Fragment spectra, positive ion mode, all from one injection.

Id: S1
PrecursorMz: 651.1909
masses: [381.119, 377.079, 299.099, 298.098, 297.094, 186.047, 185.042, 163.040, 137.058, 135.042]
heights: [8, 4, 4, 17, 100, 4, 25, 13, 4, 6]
ann: ["C18H21O9+", null, null, null, "C12H18NaO7+", null, "C6H10NaO5+", null, null, "C6H8NaO2+"]
-> Best ion formula, uncertain: C28H36NaO16+. Estimated probability 0.76. Elutes at 3.1 min.

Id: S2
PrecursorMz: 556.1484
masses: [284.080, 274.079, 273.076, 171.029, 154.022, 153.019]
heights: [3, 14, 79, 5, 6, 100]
ann: [null, null, "C15H13O5+", "C7H7O5+", null, "C7H5O4+"]
-> Best ion formula, uncertain: C24H30NO12S+. Estimated probability 0.69. Elutes at 3.3 min.

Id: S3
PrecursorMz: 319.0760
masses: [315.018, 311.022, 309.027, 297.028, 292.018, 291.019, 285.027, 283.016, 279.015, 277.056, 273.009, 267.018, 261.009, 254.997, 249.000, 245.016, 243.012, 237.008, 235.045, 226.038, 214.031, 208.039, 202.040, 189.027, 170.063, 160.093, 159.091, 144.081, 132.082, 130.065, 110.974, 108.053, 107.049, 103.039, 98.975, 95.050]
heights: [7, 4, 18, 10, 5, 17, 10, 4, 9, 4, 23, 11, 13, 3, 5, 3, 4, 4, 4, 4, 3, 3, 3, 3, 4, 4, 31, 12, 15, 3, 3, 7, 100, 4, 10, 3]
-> By mass alone: 159.091 C10H11N2+, 144.081 C10H10N+, 107.049 C7H7O+. Commonly read as 159.091 (tryptophan immonium), though other structures fit. Tentative formulas, best first: C15H15N2O4S+ (52% of fragment height). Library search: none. Elutes at 3.9 min.

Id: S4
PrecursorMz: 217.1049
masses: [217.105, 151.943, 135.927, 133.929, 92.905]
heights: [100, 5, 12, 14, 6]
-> Reads as inorganic or metal-containing ion. This scan alone may not settle the call. Estimated probability 0.78. Elutes at 11.2 min.

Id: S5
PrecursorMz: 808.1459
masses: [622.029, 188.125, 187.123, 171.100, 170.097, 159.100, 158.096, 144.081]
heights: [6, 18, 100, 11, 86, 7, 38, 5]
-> By mass alone: 170.097 C12H12N+, 158.096 C11H12N+, 144.081 C10H10N+. No formula scored well. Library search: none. Elutes at 3.4 min.

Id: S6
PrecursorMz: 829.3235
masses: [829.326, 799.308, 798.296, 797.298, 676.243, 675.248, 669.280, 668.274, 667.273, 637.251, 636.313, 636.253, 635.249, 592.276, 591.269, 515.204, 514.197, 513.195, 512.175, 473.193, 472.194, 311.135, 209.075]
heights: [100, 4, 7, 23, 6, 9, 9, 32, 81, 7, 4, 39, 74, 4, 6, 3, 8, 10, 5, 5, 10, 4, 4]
ann: ["C41H50N4NaO13+ (precursor)", null, null, "C40H46N4NaO12+ (CH4O lost)", null, null, null, null, null, null, null, null, null, null, null, null, null, null, null, null, null, null, null]
-> Ion C41H50N4NaO13+, likely [M+Na]+ of C41H50N4O13; structure open. Estimated probability 0.81. Elutes at 4.9 min.
Chance of each structure for C41H50N4O13 [M+Na]+: 0.17 C=CC1=C(C)C(Cc2[nH]c(C3c4[nH]c(Cc5[nH]c(C=O)c(C)c5CCOC5OC(CO)C(O)C(O)C5O)c(C)c4C(=O)C3C(=O)OC)c(CCC(=O)O)c2C)NC1=O | 0.83 none of these

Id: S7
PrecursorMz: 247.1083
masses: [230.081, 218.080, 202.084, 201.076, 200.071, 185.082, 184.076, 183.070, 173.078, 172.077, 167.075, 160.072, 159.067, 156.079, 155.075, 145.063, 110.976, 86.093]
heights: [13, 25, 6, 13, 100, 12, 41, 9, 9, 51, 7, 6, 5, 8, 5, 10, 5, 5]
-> Neutral losses: NH3 to 230.081, C2H5NO2 to 172.077. No formula scored well. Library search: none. Elutes at 0.7 min.

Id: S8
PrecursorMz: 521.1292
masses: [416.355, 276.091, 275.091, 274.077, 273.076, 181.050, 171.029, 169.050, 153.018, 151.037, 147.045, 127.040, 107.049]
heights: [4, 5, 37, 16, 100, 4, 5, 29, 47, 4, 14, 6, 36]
ann: [null, null, "C15H15O5+", null, "C15H13O5+", "C9H9O4+", "C7H7O5+", "C8H9O4+", "C7H5O4+", null, "C9H7O2+", "C6H7O3+", "C7H7O+"]
-> [M+H]+ of C24H24O13; a weak lead is O=C(O)CC(=O)OCC1OC(Oc2cc(O)c3c(c2)OC(c2ccc(O)cc2)CC3=O)C(O)C(O)C1O or something close to it. Estimated probability 0.54. Elutes at 4.6 min.
Chance of each structure for C24H24O13 [M+H]+: 0.54 O=C(O)CC(=O)OCC1OC(Oc2cc(O)c3c(c2)OC(c2ccc(O)cc2)CC3=O)C(O)C(O)C1O | 0.06 O=C(O)CC(=O)OCC1OC(OC2=C(c3ccc(O)cc3)OC3C=C(O)C=C(O)C3=C2)C(O)C(O)C1O | 0.40 none of these

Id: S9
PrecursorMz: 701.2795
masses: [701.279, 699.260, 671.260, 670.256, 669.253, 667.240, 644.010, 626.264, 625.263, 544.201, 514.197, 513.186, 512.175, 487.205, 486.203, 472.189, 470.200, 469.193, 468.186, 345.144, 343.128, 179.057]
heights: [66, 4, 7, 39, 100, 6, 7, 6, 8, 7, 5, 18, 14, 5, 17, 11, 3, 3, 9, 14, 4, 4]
ann: ["C35H42N4NaO10+ (precursor)", null, null, null, "C34H38N4NaO9+ (CH4O lost)", null, null, null, null, null, null, null, "C24H29N2NaO9+•", null, null, null, null, null, null, null, null, "C7H7N4O2+"]
-> [M+Na]+ of C35H42N4O10, probably Hv-NCC-1, COC(=O)C1C(=O)c2c([nH]c(Cc3[nH]c(C=O)c(C)c3CCO)c2C)C1c1[nH]c(CC2NC(=O)C(C(O)CO)=C2C)c(C)c1CCC(=O)O. Estimated probability 0.70. Elutes at 4.5 min.
Chance of each structure for C35H42N4O10 [M+Na]+: 0.70 Hv-NCC-1, COC(=O)C1C(=O)c2c([nH]c(Cc3[nH]c(C=O)c(C)c3CCO)c2C)C1c1[nH]c(CC2NC(=O)C(C(O)CO)=C2C)c(C)c1CCC(=O)O | 0.30 none of these

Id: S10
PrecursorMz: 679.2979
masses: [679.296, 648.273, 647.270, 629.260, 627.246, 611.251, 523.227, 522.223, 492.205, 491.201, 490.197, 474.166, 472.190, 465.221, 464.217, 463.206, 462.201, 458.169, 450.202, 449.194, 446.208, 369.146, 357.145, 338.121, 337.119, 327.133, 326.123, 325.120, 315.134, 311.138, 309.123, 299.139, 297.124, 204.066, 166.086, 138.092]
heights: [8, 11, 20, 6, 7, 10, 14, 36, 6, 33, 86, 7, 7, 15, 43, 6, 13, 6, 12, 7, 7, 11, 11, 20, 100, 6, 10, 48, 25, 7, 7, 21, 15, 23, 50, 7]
ann: ["C35H43N4O10+ (precursor)", null, "C34H39N4O9+ (CH4O lost)", "C34H37N4O8+ (CH6O2 lost)", "C34H35N4O8+ (CH8O2 lost)", "C34H35N4O7+ (CH8O3 lost)", null, "C28H32N3O7+ (C7H11NO3 lost)", null, null, "C27H28N3O6+ (C8H15NO4 lost)", "C26H24N3O6+", "C32H26NO3+", null, "C26H30N3O5+", null, "C26H28N3O5+", "C26H24N3O5+", "C25H28N3O5+", null, "C26H28N3O4+", "C20H21N2O5+", "C19H21N2O5+", null, "C19H17N2O4+", "C18H19N2O4+", null, "C18H17N2O4+", "C17H19N2O4+", "C18H19N2O3+", "C18H17N2O3+", "C17H19N2O3+", "C17H17N2O3+", "C11H10NO3+", "C9H12NO2+", "C8H12NO+"]
-> Tentatively Hv-NCC-1, COC(=O)C1C(=O)c2c([nH]c(Cc3[nH]c(C=O)c(C)c3CCO)c2C)C1c1[nH]c(CC2NC(=O)C(C(O)CO)=C2C)c(C)c1CCC(=O)O (C35H42N4O10, [M+H]+). Estimated probability 0.53. Elutes at 4.5 min.
Chance of each structure for C35H42N4O10 [M+H]+: 0.53 Hv-NCC-1, COC(=O)C1C(=O)c2c([nH]c(Cc3[nH]c(C=O)c(C)c3CCO)c2C)C1c1[nH]c(CC2NC(=O)C(C(O)CO)=C2C)c(C)c1CCC(=O)O | 0.47 none of these

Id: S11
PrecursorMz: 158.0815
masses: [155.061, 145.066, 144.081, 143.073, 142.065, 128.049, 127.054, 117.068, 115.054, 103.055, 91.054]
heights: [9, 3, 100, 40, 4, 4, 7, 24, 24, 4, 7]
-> By mass alone: 91.054 C7H7+. No formula scored well. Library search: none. Elutes at 1.7 min.

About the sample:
Source given for the study: food metagenome
Mass spectrometer: maXis
Method: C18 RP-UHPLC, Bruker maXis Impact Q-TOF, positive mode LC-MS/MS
Extract: ethanol
Material: food and beverage
Data set: Global Foodomics dataset 3500
